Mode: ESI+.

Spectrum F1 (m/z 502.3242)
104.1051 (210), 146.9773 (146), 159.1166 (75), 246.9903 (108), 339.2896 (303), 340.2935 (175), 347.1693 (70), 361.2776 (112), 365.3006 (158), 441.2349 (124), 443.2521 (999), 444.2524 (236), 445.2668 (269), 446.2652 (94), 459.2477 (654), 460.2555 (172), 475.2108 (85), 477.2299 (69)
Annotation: Ion formula probably C24H50NNaO6P+. Observed at 7.0 min.

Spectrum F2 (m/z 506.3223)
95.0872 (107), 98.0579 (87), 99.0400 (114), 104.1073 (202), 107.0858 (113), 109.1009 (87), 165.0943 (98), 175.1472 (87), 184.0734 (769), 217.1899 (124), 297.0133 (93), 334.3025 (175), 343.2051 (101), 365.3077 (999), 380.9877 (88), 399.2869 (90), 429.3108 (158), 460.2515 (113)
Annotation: Ion formula C25H49NO7P+; adduct and structure open. Observed at 7.0 min.

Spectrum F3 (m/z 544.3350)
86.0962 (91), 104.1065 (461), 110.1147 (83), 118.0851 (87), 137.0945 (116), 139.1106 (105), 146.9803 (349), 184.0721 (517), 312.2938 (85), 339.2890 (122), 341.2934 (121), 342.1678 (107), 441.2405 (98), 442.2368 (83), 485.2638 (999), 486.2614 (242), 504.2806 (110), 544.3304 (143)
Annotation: A weak lead: LPC 18:1, C26H52NO7P, [M+Na]+. Observed at 7.0 min.
Annotated peaks: 86.0962 C5H12N+ | 104.1065 C5H14NO+ | 118.0851 C5H12NO2+ | 139.1106 C9H15O+ | 339.2890 C21H39O3+ | 342.1678 C13H29NO7P+ | 485.2638 C23H43NaO7P+ (loss of C3H9N) | 544.3304 C26H52NNaO7P+ precursor

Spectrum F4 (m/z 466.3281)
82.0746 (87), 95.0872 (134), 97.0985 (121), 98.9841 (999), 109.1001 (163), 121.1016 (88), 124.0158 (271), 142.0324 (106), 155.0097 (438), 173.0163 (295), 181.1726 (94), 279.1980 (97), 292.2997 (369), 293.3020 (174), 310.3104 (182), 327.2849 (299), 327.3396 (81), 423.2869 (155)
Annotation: Ion formula probably C23H49NO6P+. Observed at 7.0 min.
Annotated peaks: 98.9841 H4O4P+ | 109.1001 C8H13+ | 121.1016 C9H13+ | 124.0158 C2H7NO3P+ | 155.0097 C3H8O5P+ | 292.2997 C20H38N+ | 310.3104 C20H40NO+ | 423.2869 C21H44O6P+ (loss of C2H5N)

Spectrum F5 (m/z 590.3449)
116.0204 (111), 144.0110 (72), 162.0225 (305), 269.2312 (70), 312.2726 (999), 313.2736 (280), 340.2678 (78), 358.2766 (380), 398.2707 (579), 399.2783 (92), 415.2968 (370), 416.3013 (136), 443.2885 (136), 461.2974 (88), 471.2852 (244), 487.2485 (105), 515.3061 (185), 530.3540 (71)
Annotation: C28H52N3O8S+; most likely C28H51N3O8S as [M+H]+. No structure assigned. Observed at 7.1 min.
Annotated peaks: 144.0110 C5H6NO2S+ | 162.0225 C5H8NO3S+ | 312.2726 C19H38NS+ | 358.2766 C20H40NO2S+ | 398.2707 C22H40NO3S+ | 415.2968 C22H43N2O3S+ | 443.2885 C26H39N2O4+ | 471.2852 C27H39N2O5+

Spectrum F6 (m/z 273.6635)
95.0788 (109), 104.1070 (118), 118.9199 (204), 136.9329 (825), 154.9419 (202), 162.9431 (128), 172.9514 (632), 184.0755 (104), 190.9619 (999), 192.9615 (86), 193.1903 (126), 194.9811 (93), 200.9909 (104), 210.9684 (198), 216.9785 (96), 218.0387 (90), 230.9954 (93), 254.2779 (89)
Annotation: Not annotated. Observed at 7.1 min.

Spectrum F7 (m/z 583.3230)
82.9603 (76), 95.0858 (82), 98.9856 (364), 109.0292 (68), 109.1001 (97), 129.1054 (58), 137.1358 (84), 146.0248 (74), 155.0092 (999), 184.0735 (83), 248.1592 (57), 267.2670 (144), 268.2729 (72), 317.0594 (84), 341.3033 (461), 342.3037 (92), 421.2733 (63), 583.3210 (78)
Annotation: Ion formula probably C27H52O11P+. A better scan would help confirm this. Observed at 7.1 min.
Annotated peaks: 95.0858 C7H11+ | 109.1001 C8H13+ | 155.0092 C3H8O5P+ | 267.2670 C18H35O+ | 341.3033 C21H41O3+ | 583.3210 C27H52O11P+ precursor

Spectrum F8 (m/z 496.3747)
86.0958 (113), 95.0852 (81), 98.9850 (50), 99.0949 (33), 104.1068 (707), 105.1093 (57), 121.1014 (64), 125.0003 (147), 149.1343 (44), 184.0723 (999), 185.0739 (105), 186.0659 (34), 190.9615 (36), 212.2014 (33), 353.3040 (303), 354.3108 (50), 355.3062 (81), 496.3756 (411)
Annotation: A weak lead: LPC O-17:0, C25H54NO6P, [M+H]+. Observed at 7.1 min.
Annotated peaks: 86.0958 C5H12N+ | 95.0852 C7H11+ | 104.1068 C5H14NO+ | 121.1014 C9H13+ | 125.0003 C2H6O4P+ | 353.3040 C22H41O3+ | 496.3756 C25H55NO6P+ precursor

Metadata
Organism or sample type: Homo sapiens
MS platform: maXis
Material: sputum
Method: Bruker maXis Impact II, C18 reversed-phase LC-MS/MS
Clinical group: cystic fibrosis
Extract: ethyl acetate and methanol
Project: Longitudinal CF Sputum Samples
MassIVE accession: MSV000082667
